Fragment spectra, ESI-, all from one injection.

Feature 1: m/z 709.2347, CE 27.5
59.0138	50	C2H3O2-
71.0138	34	C3H3O2-
89.0245	43	C3H5O3-
96.9601	35
98.9560	22
101.0244	21	C4H5O3-
115.0554	44	C9H7-
117.0711	24	C9H9-
161.0606	47	C10H9O2-
175.0038	18
179.0563	58	C6H11O6-
187.0401	100	C11H7O3-
190.0271	45	C10H6O4-•
205.0506	63	C11H9O4-
223.0611	20	C11H11O5-
367.1030	51
403.1394	30
709.2343	45	precursor
ID: Ion formula probably C33H41O17-.

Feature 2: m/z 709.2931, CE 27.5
59.0138	31	C2H3O2-
61.9883	100
71.0138	38	C3H3O2-
73.0294	10	C3H5O2-
83.0139	14	C4H3O2-
85.0295	15	C4H5O2-
89.0246	8	C3H5O3-
95.0139	24	C5H3O2-
101.0245	20	C4H5O3-
108.0218	8
113.0246	21	C5H5O3-
127.0038	8	C5H3O4-
139.0037	19
161.0459	11	C6H9O5-
315.0725	11	C13H15O9-
461.2393	31	C22H37O10-
571.2394	28	C27H39O13-
601.2511	16	C28H41O14-
ID: Ion formula probably C31H49O18-.

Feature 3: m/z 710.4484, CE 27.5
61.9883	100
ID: Ion formula probably C38H64NO11-.

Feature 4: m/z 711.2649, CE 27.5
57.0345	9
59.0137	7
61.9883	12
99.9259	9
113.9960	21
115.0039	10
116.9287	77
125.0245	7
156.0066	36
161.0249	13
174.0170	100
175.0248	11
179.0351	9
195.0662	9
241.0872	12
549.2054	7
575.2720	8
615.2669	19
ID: Low-mass fragments fit 125.0245 C6H5O3-, 115.0039 C4H3O4-, 59.0137 C2H3O2-, 57.0345 C3H5O-.

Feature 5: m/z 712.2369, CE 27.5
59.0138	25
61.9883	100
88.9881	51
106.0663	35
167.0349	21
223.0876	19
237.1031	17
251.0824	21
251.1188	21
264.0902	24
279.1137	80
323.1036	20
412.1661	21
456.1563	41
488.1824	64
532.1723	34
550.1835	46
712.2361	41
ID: Low-mass fragments fit 106.0663 C7H8N-, 59.0138 C2H3O2-.

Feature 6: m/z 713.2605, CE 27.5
61.9883	7
117.0346	6	C8H5O-
132.0218	9
133.0297	15	C8H5O2-
134.0374	73	C8H6O2-•
135.0454	27	C8H7O2-
137.0244	7	C7H5O3-
147.0451	4	C9H7O2-
149.0610	6	C9H9O2-
160.0166	24
161.0245	17	C9H5O3-
175.0399	20	C10H7O3-
178.0271	8	C9H6O4-•
179.0350	17	C9H7O4-
193.0505	28	C10H9O4-
207.0662	4	C11H11O4-
537.2125	3
713.2601	100	precursor
ID: [M-H]- of C40H42O12; a weak lead is COc1ccc(C=CC(=O)OCC(Cc2ccc(O)c(OC)c2)C(COC(=O)C=Cc2ccc(O)c(OC)c2)Cc2ccc(O)c(OC)c2)cc1O or something close to it. Likely class: Dibenzylbutane lignans.
Ranked candidates for C40H42O12 [M-H]-: 0.30 COc1cc(C=CC(=O)OCC(Cc2ccc(O)c(OC)c2)C(COC(=O)C=Cc2ccc(O)c(OC)c2)Cc2ccc(O)c(OC)c2)ccc1O; 0.17 COc1ccc(C=CC(=O)OCC(Cc2ccc(O)c(OC)c2)C(COC(=O)C=Cc2ccc(O)c(OC)c2)Cc2ccc(O)c(OC)c2)cc1O; 0.53 none of these

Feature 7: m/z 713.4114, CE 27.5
59.0138	13	C2H3O2-
61.9883	4
111.0823	2
113.0973	2
139.0764	2
157.0870	100	C8H13O3-
235.0822	3
253.0933	5	C9H17O8-
277.2171	51	C18H29O2-
278.2207	4
393.1779	2
ID: Ion formula probably C37H61O13-.

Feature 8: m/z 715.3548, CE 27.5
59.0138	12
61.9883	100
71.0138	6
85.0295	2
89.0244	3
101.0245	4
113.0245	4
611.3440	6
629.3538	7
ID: Low-mass fragments fit 71.0138 C3H3O2-, 59.0138 C2H3O2-.

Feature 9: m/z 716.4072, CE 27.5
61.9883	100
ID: Candidate ion formulas, none certain: C45H54N3O5- (100% of fragment height).

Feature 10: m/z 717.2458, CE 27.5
59.0138	45	C2H3O2-
71.0138	41	C3H3O2-
85.0295	6	C4H5O2-
87.0089	4	C3H3O3-
89.0244	51	C3H5O3-
101.0243	20	C4H5O3-
113.0246	15	C5H5O3-
119.0350	17	C4H7O4-
143.0352	4
149.0247	4	C8H5O3-
150.0323	9
161.0455	6	C6H9O5-
162.0323	3
165.0557	12	C9H9O3-
179.0560	26	C6H11O6-
195.0662	6	C10H11O4-
341.1088	100	C12H21O11-
342.1136	7
ID: Ion formula probably C28H45O21-.

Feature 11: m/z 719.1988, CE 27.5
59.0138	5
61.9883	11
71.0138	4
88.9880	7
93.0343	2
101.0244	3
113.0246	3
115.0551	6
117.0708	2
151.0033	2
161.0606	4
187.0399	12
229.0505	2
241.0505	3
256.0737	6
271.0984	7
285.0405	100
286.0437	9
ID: Low-mass fragments fit 115.0551 C9H7-, 59.0138 C2H3O2-.

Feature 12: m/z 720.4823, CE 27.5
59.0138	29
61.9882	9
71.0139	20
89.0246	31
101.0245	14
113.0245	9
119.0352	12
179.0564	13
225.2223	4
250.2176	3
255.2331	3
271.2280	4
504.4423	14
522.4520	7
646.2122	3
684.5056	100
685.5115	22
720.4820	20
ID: Precursor loses HCl to 684.5056. Low-mass fragments fit 119.0352 C4H7O4-, 113.0245 C5H5O3-, 101.0245 C4H5O3-, 89.0246 C3H5O3-, 71.0139 C3H3O2-, 59.0138 C2H3O2-. Commonly read as 89.0246 (lactate), though other structures fit.

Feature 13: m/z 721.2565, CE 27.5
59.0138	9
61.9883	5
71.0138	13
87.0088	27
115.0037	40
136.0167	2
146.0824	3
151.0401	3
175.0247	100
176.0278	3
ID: Low-mass fragments fit 115.0037 C4H3O4-, 87.0088 C3H3O3-, 71.0138 C3H3O2-, 59.0138 C2H3O2-.

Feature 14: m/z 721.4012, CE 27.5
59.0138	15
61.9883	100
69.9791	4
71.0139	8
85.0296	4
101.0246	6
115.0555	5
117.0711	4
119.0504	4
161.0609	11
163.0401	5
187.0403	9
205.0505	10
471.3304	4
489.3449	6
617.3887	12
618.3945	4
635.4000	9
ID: Low-mass fragments fit 115.0555 C9H7-, 101.0246 C4H5O3-, 71.0139 C3H3O2-, 59.0138 C2H3O2-.

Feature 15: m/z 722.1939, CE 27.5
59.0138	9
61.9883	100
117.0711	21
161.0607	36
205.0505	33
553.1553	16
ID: Low-mass fragments fit 117.0711 C9H9-, 59.0138 C2H3O2-.

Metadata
Study organism: Arundina graminifolia
MS platform: Q Exactive
Study: Reference metabolome of Arundina graminifolia, several tissues, redundant spectra removed
